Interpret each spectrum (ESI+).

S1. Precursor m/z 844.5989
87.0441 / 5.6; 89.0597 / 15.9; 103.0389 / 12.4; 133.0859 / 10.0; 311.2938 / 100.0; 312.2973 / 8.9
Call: Tentatively CCCCCCCCCCCCCCCCCC(=O)OCCOCCOCCOCCOCCOCCOCCOCCOCCOCCOCCOCC(=O)O or a related isomer (C42H82O15, [M+NH4]+). Likely class: Carboxylic acids and derivatives. Retention 8.4 min.
Fragment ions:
87.0441 C4H7O2+
89.0597 C4H9O2+
103.0389 C4H7O3+
311.2938 C20H39O2+
Possible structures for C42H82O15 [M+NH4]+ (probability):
CCCCCCCCCCCCCCCCCC(=O)OCCOCCOCCOCCOCCOCCOCCOCCOCCOCCOCCOCC(=O)O: 0.69
something else: 0.31

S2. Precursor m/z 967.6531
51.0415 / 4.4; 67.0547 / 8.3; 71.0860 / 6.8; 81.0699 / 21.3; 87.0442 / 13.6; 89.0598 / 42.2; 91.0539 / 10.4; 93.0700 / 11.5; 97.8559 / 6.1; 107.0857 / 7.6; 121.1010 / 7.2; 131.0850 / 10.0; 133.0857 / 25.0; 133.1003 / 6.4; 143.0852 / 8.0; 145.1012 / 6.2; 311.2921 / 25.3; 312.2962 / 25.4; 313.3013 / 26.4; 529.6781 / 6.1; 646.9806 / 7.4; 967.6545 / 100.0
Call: Likely formula C48H96O17 ([M+Na]+, ion C48H96NaO17+). This ion alone may not settle the call. Retention 8.4 min.
Fragment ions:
67.0547 C5H7+
71.0860 C5H11+
81.0699 C6H9+
87.0442 C4H7O2+
89.0598 C4H9O2+
91.0539 C7H7+
93.0700 C7H9+
107.0857 C8H11+
121.1010 C9H13+
131.0850 C10H11+
143.0852 C11H11+
145.1012 C11H13+
967.6545 precursor

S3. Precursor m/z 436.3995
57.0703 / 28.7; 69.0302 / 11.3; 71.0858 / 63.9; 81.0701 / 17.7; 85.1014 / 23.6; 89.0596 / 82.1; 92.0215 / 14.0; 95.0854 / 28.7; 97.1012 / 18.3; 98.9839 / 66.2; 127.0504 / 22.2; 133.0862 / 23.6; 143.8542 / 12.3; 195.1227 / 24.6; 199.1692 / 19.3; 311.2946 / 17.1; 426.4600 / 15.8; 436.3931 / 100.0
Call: By mass alone: 127.0504 C5H7N2O2+, 97.1012 C7H13+, 95.0854 C7H11+, 89.0596 C4H9O2+, 85.1014 C6H13+, 81.0701 C6H9+, 71.0858 C5H11+, 57.0703 C4H9+. Commonly read as 89.0596 (polyethylene glycol unit), though other structures fit. Retention 8.5 min.

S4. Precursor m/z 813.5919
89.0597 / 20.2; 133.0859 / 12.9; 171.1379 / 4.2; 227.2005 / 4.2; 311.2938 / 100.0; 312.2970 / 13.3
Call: Tentatively CCCCCCCCCCCCCCCCCC(=O)OCCOCCOCCOCCOCCOCCOCCOCCOCCOCCOCCOCCO or a related isomer (C42H84O14, [M+H]+). Likely class: Fatty Acyls. Retention 8.5 min.
Fragment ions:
89.0597 C4H9O2+
171.1379 C10H19O2+
227.2005 C14H27O2+
311.2938 C20H39O2+
Possible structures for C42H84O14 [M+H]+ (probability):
CCCCCCCCCCCCCCCCCC(=O)OCCOCCOCCOCCOCCOCCOCCOCCOCCOCCOCCOCCO: 0.67
something else: 0.33

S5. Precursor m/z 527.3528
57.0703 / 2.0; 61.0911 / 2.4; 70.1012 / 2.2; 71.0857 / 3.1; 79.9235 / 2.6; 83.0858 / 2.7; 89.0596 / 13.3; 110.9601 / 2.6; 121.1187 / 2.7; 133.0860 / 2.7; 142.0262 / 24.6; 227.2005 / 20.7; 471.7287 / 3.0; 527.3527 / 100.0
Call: By mass alone: 89.0596 C4H9O2+, 83.0858 C6H11+, 71.0857 C5H11+, 57.0703 C4H9+. Commonly read as 89.0596 (polyethylene glycol unit), though other structures fit. Retention 8.5 min.

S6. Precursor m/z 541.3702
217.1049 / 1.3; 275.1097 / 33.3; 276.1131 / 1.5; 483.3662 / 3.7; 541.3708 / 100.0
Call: Likely CCCCCCCCCCCCCCCCCC(=O)OCCOCCOCCOCCOCC(=O)O or a close isomer (C28H54O8, [M+Na]+). Likely class: Carboxylic acids and derivatives. Retention 8.5 min.
Fragment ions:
275.1097 C10H20NaO7+
541.3708 precursor
Possible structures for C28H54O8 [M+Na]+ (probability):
CCCCCCCCCCCCCCCCCC(=O)OCCOCCOCCOCCOCC(=O)O: 0.79
something else: 0.21

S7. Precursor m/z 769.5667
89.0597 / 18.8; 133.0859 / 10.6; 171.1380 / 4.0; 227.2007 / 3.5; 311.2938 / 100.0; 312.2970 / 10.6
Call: Tentatively CCCCCCCCCCCCCCCCCC(=O)OCCOCCOCCOCCOCCOCCOCCOCCOCCOCCOCCO or a related isomer (C40H80O13, [M+H]+). Retention 8.5 min.
Fragment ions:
89.0597 C4H9O2+
171.1380 C10H19O2+
311.2938 C20H39O2+
Possible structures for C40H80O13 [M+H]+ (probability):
CCCCCCCCCCCCCCCCCC(=O)OCCOCCOCCOCCOCCOCCOCCOCCOCCOCCOCCO: 0.67
something else: 0.33

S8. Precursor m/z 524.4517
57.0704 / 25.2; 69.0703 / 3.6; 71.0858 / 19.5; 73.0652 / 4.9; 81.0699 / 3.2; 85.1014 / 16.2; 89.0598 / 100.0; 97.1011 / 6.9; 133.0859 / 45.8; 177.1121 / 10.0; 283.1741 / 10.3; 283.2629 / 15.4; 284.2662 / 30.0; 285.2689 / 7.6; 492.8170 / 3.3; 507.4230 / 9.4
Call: Tentatively CCCCCCCCCCCCCCCCOCCOCCOCCOCCOCCOCCO or a related isomer (C28H58O7, [M+NH4]+). Likely class: Organooxygen compounds. Retention 8.4 min.
Fragment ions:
57.0704 C4H9+
71.0858 C5H11+
73.0652 C4H9O+
85.1014 C6H13+
97.1011 C7H13+
283.1741 C12H27O7+
283.2629 C18H35O2+
507.4230 C28H59O7+ (loss of NH3)
Possible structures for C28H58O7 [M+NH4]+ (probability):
CCCCCCCCCCCCCCCCOCCOCCOCCOCCOCCOCCO: 0.38
something else: 0.62

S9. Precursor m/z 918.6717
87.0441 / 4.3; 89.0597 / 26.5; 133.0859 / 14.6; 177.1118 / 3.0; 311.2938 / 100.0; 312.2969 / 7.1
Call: Likely CCCCCCCCCCCCCCCCCC(=O)OCCOCCOCCOCCOCCOCCOCCOCCOCCOCCOCCOCCOCCOCCO or a close isomer (C46H92O16, [M+NH4]+). Likely class: Fatty Acyls. Retention 8.5 min.
Fragment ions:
87.0441 C4H7O2+
89.0597 C4H9O2+
311.2938 C20H39O2+
Possible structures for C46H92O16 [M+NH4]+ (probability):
CCCCCCCCCCCCCCCCCC(=O)OCCOCCOCCOCCOCCOCCOCCOCCOCCOCCOCCOCCOCCOCCO: 0.70
something else: 0.30

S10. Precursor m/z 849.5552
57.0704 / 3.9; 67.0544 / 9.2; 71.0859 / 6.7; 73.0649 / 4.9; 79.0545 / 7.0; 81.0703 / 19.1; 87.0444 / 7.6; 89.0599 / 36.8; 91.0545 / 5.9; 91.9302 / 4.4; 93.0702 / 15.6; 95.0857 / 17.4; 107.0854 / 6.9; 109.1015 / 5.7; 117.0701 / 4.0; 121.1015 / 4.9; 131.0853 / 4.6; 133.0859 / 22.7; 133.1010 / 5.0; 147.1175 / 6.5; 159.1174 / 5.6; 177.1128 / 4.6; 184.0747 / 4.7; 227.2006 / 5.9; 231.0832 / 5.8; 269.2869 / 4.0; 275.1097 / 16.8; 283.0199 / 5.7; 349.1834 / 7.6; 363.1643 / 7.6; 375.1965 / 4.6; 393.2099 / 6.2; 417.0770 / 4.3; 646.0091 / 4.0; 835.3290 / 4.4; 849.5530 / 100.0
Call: Likely formula C42H82O15 ([M+Na]+, ion C42H82NaO15+). This scan alone may not settle the call. Retention 8.4 min.
Fragment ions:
57.0704 C4H9+
67.0544 C5H7+
71.0859 C5H11+
73.0649 C4H9O+
79.0545 C6H7+
81.0703 C6H9+
87.0444 C4H7O2+
89.0599 C4H9O2+
91.0545 C7H7+
93.0702 C7H9+
95.0857 C7H11+
107.0854 C8H11+
109.1015 C8H13+
117.0701 C9H9+
121.1015 C9H13+
131.0853 C10H11+
147.1175 C11H15+
159.1174 C12H15+
177.1128 C8H17O4+
227.2006 C14H27O2+
231.0832 C8H16NaO6+
275.1097 C10H20NaO7+
349.1834 C14H30NaO8+
375.1965 C25H27O3+
849.5530 precursor
Possible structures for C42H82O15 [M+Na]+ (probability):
CCCCCCCCCCCCCCCCCC(=O)OCCOCCOCCOCCOCCOCCOCCOCCOCCOCCOCCOCC(=O)O: 0.39
something else: 0.61

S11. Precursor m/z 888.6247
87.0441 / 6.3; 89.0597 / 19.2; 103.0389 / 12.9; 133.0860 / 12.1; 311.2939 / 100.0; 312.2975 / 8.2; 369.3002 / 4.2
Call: Tentatively CCCCCCCCCCCCCCCCCC(=O)OCCOCCOCCOCCOCCOCCOCCOCCOCCOCCOCCOCCOCC(=O)O or a related isomer (C44H86O16, [M+NH4]+). Likely class: Carboxylic acids and derivatives. Retention 8.4 min.
Fragment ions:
87.0441 C4H7O2+
89.0597 C4H9O2+
103.0389 C4H7O3+
311.2939 C20H39O2+
369.3002 C22H41O4+
Possible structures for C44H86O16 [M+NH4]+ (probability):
CCCCCCCCCCCCCCCCCC(=O)OCCOCCOCCOCCOCCOCCOCCOCCOCCOCCOCCOCCOCC(=O)O: 0.68
something else: 0.32

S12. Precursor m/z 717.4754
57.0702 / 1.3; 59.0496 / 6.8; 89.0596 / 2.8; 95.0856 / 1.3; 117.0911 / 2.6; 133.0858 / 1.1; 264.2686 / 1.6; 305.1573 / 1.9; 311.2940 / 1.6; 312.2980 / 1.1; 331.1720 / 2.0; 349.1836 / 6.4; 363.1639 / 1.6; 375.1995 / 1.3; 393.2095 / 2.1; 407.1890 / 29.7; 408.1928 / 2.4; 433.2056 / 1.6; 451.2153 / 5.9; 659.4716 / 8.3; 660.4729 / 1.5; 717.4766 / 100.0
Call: Likely formula C36H70O12 ([M+Na]+, ion C36H70NaO12+). Retention 8.5 min.
Fragment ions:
57.0702 C4H9+
59.0496 C3H7O+
89.0596 C4H9O2+
95.0856 C7H11+
117.0911 C6H13O2+
305.1573 C12H26NaO7+
311.2940 C20H39O2+
331.1720 C14H28NaO7+
349.1836 C14H30NaO8+
393.2095 C16H34NaO9+
433.2056 C18H34NaO10+
717.4766 precursor
Possible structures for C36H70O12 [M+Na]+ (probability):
CCCCCCCCCCCCCCCCCC(=O)OCCOCCOCCOCCOCCOCCOCCOCCOCC(=O)O: 0.43
something else: 0.57

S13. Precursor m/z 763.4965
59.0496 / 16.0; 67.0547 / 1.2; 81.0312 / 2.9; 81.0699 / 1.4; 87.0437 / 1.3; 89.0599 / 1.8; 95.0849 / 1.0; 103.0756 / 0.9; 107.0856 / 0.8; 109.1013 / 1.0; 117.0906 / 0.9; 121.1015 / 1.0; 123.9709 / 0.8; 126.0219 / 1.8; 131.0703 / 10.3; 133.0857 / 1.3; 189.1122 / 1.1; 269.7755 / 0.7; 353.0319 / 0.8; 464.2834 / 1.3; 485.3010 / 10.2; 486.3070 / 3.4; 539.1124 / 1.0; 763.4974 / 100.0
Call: By mass alone: 131.0703 C6H11O3+, 121.1015 C9H13+, 109.1013 C8H13+, 107.0856 C8H11+, 103.0756 C5H11O2+, 95.0849 C7H11+, 89.0599 C4H9O2+, 87.0437 C4H7O2+, 81.0699 C6H9+, 67.0547 C5H7+, 59.0496 C3H7O+. Retention 8.5 min.

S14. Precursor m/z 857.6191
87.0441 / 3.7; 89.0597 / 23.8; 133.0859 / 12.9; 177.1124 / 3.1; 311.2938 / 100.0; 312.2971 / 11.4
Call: Ion formula probably C44H89O15+. Retention 8.5 min.
Fragment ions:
89.0597 C4H9O2+
311.2938 C20H39O2+

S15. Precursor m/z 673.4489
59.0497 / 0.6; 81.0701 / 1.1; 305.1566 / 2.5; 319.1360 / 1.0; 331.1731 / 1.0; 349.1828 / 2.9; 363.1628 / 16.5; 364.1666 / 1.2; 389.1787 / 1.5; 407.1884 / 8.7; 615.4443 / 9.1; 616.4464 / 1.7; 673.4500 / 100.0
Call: Tentatively CCCCCCCCCCCCCCCCCC(=O)OCCOCCOCCOCCOCCOCCOCCOCC(=O)O or a related isomer (C34H66O11, [M+Na]+). Likely class: Carboxylic acids and derivatives. Retention 8.5 min.
Fragment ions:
81.0701 C6H9+
305.1566 C12H26NaO7+
319.1360 C12H24NaO8+
331.1731 C14H28NaO7+
349.1828 C14H30NaO8+
363.1628 C14H28NaO9+
389.1787 C16H30NaO9+
407.1884 C16H32NaO10+
673.4500 precursor
Possible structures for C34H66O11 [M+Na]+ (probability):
CCCCCCCCCCCCCCCCCC(=O)OCCOCCOCCOCCOCCOCCOCCOCC(=O)O: 0.63
something else: 0.37

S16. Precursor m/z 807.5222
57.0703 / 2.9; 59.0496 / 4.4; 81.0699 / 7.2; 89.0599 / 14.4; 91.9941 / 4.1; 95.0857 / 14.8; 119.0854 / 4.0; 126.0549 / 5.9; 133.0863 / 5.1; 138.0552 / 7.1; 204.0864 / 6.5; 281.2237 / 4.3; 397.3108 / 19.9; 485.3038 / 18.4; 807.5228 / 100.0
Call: By mass alone: 138.0552 C7H8NO2+, 119.0854 C9H11+, 95.0857 C7H11+, 89.0599 C4H9O2+, 81.0699 C6H9+, 59.0496 C3H7O+, 57.0703 C4H9+. Commonly read as 89.0599 (polyethylene glycol unit), though other structures fit. Retention 8.5 min.

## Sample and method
Organism or sample type: Homo sapiens
Mass spectrometer: Q Exactive
Study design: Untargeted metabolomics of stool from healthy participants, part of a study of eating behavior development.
Material: stool
Method: C18 RP-UHPLC, Q Exactive, positive mode
Extract: ethanol-water (9:1)
Clinical group: healthy
Dataset: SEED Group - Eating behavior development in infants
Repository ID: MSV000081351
